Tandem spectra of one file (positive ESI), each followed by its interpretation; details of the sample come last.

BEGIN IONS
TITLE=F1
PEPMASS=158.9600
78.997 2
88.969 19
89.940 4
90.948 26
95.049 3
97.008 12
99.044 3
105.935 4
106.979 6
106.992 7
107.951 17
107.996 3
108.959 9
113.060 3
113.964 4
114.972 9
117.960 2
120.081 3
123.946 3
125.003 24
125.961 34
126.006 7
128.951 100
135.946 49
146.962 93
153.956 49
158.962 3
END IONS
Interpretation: Reads as inorganic or metal-containing ion. Confidence 0.80. Retention 1.5 min.

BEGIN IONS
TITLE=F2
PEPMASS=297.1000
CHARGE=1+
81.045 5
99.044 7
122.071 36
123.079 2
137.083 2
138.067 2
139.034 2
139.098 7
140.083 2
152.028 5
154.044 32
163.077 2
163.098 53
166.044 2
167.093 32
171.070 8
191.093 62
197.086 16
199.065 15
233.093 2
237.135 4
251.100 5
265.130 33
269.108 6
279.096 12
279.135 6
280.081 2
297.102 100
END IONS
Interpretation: Fragments: 265.130 C12H17N4O3+, 191.093 C9H11N4O+, 163.098 C8H11N4+, 122.071 C6H8N3+. Ion formula probably C12H17N4O3S+. Confidence 0.59. Retention 1.6 min.

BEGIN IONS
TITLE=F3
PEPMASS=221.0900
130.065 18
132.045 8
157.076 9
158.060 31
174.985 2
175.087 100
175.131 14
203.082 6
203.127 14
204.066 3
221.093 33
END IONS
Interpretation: Peaks explained: 175.087 C10H11N2O+, 158.060 C10H8NO+, 130.065 C9H8N+. Likely formula C11H12N2O3 ([M+H]+, ion C11H13N2O3+). Confidence 0.86. Retention 1.6 min.
Candidates, with the chance of each: Oxindolylalanine, NC(CC1C(=O)Nc2ccccc21)C(=O)O as [M+H]+, p=0.10; 2-hydroxy-tryptophan, NC(Cc1c(O)[nH]c2ccccc12)C(=O)O as [M+H]+, p=0.06; NC(Cc1cccc(CC(=O)NO)c1)C(=O)O as [M+H-H2O]+, p=0.03; something else, p=0.81

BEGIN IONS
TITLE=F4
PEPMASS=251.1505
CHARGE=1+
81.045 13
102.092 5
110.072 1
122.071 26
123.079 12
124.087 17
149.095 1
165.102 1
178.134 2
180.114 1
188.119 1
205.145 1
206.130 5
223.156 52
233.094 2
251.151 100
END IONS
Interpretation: Likely formula C12H18N4O2 ([M+H]+, ion C12H19N4O2+). Confidence 0.74. Retention 1.6 min.
Candidates for C12H18N4O2 [M+H]+, with the chance of each: CC(=CCCO)N(C=O)Cc1cnc(C)nc1N, p=0.19; CCC(=O)C(C)N(C=O)Cc1cnc(C)nc1N (in silico), p=0.09; something else, p=0.72

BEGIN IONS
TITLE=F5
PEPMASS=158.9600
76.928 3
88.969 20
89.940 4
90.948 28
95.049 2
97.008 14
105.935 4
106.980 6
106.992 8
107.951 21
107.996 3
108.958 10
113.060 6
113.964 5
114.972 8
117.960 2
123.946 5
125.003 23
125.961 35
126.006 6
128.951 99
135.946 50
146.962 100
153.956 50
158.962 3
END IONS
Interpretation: Reads as inorganic or metal-containing ion. Confidence 0.80. Retention 1.6 min.

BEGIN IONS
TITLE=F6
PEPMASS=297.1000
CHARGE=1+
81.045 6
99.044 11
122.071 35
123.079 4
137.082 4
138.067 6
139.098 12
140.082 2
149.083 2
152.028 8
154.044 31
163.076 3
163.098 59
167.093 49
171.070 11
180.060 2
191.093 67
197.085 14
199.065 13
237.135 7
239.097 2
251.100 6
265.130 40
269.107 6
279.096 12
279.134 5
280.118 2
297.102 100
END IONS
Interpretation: Likely formula C12H16N4O3S ([M+H]+, ion C12H17N4O3S+). Confidence 0.72. Retention 1.7 min.

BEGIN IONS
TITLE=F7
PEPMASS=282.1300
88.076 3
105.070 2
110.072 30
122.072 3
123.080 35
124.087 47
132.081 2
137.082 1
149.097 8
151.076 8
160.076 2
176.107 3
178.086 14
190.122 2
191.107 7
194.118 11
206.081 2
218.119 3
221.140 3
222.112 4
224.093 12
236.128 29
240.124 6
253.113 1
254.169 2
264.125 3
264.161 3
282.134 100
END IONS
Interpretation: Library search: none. No formula scored well. Fragments with one fitting formula: 132.081 C9H10N+, 88.076 C4H10NO+. Retention 1.7 min.

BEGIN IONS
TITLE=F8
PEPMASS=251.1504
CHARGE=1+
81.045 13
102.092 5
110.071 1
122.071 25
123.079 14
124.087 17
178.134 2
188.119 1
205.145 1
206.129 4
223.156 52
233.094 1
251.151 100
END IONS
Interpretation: Likely formula C12H18N4O2 ([M+H]+, ion C12H19N4O2+). Confidence 0.74. Retention 1.7 min.
Candidates for C12H18N4O2 [M+H]+, with the chance of each: CC(=CCCO)N(C=O)Cc1cnc(C)nc1N, p=0.19; CCC(=O)C(C)N(C=O)Cc1cnc(C)nc1N (in silico), p=0.09; something else, p=0.72

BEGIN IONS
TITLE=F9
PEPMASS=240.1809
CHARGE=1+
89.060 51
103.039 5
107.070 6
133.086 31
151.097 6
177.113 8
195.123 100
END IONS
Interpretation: [M+NH4]+ of C10H22O5, probably 3,6,9,12-Tetraoxatetradecan-1-ol, CCOCCOCCOCCOCCO. Confidence 0.73. Retention 1.8 min.
Candidates for C10H22O5 [M+NH4]+, with the chance of each: 3,6,9,12-Tetraoxatetradecan-1-ol, CCOCCOCCOCCOCCO, p=0.73; something else, p=0.27

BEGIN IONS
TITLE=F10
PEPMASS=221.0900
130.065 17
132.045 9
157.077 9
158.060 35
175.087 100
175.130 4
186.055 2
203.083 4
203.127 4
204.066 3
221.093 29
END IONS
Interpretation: Likely formula C11H12N2O3 ([M+H]+, ion C11H13N2O3+). Confidence 0.87. Retention 1.8 min.
Candidates, with the chance of each: Oxindolylalanine, NC(CC1C(=O)Nc2ccccc21)C(=O)O as [M+H]+, p=0.10; 2-hydroxy-tryptophan, NC(Cc1c(O)[nH]c2ccccc12)C(=O)O as [M+H]+, p=0.06; NC(Cc1cccc(CC(=O)NO)c1)C(=O)O as [M+H-H2O]+, p=0.03; something else, p=0.81

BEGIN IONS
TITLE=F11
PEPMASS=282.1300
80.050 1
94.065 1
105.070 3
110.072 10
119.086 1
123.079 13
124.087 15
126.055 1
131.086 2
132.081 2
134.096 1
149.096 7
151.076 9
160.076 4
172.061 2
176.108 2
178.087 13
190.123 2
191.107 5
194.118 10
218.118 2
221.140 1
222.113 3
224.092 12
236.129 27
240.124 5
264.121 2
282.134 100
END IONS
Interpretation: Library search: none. No formula scored well. Fragments with one fitting formula: 132.081 C9H10N+, 131.086 C10H11+, 119.086 C9H11+, 105.070 C8H9+, 94.065 C6H8N+. Retention 1.8 min.

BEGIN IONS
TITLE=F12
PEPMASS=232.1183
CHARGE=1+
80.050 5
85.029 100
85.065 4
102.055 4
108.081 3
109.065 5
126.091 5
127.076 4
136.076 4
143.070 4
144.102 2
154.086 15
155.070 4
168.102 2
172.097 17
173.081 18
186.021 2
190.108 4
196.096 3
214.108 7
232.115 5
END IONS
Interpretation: Likely formula C10H17NO5 ([M+H]+, ion C10H18NO5+). This scan alone may not settle the call. Confidence 0.71. Retention 1.9 min.

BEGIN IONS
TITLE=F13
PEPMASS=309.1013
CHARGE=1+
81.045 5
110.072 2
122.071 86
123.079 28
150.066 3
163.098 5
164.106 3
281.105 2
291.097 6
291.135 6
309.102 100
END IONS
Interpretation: [M+H]+ of C13H16N4O3S; best candidate, uncertain: cycotiamine, CC(=C1CCOC(=O)S1)N(C=O)Cc1cnc(C)nc1N. Confidence 0.53. Retention 1.9 min.
Candidates for C13H16N4O3S [M+H]+, with the chance of each: cycotiamine, CC(=C1CCOC(=O)S1)N(C=O)Cc1cnc(C)nc1N, p=0.53; something else, p=0.47

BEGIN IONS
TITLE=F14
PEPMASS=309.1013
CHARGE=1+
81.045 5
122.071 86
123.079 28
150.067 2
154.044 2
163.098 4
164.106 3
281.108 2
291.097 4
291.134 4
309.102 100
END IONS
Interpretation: [M+H]+ of C13H16N4O3S; best candidate, uncertain: cycotiamine, CC(=C1CCOC(=O)S1)N(C=O)Cc1cnc(C)nc1N. Confidence 0.53. Retention 2.0 min.
Candidates for C13H16N4O3S [M+H]+, with the chance of each: cycotiamine, CC(=C1CCOC(=O)S1)N(C=O)Cc1cnc(C)nc1N, p=0.53; something else, p=0.47

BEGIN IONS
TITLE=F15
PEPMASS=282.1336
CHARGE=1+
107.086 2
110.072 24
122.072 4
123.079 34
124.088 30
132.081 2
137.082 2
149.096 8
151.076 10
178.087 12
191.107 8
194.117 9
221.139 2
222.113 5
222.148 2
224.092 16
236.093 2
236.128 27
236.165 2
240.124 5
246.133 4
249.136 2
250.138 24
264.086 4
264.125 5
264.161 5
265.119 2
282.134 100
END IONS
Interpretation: Ion formula probably C14H20NO5+. Confidence 0.59. Retention 2.1 min.

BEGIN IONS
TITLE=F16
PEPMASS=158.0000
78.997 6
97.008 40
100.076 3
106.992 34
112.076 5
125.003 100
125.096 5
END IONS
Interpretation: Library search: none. No formula scored well. Retention 2.1 min.

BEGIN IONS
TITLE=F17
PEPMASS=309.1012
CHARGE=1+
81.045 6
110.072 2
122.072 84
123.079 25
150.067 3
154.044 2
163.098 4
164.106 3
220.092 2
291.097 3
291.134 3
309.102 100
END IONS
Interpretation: [M+H]+ of C13H16N4O3S; best candidate, uncertain: cycotiamine, CC(=C1CCOC(=O)S1)N(C=O)Cc1cnc(C)nc1N. Confidence 0.53. Retention 2.1 min.
Candidates for C13H16N4O3S [M+H]+, with the chance of each: cycotiamine, CC(=C1CCOC(=O)S1)N(C=O)Cc1cnc(C)nc1N, p=0.53; something else, p=0.47

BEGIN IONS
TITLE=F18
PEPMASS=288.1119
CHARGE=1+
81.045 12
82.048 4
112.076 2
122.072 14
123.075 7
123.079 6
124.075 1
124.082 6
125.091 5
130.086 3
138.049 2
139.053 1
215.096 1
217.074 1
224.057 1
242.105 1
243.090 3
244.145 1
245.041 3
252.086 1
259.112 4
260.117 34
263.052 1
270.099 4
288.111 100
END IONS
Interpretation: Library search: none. No formula scored well. Precursor loses CO to 260.117. Fragments with one fitting formula: 122.072 C6H8N3+, 112.076 C6H10NO+, 81.045 C4H5N2+. Retention 2.1 min.

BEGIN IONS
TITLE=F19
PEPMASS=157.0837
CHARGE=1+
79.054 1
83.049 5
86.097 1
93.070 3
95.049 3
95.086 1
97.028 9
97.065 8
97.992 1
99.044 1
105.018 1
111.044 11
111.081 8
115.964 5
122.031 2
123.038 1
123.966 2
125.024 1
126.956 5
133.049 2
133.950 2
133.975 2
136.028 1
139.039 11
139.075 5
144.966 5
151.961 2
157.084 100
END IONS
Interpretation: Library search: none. No formula scored well. Fragments with one fitting formula: 111.044 C6H7O2+, 99.044 C5H7O2+, 97.028 C5H5O2+, 83.049 C5H7O+. Retention 2.2 min.

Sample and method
Organism or sample type: Pseudo-nitzschia multiseries
Instrument: Q-Exactive
Sample metadata: extract: unfiltered; material: culture dissolved organic matter
Project: Pseudonitzschia Metabolomes
Accession: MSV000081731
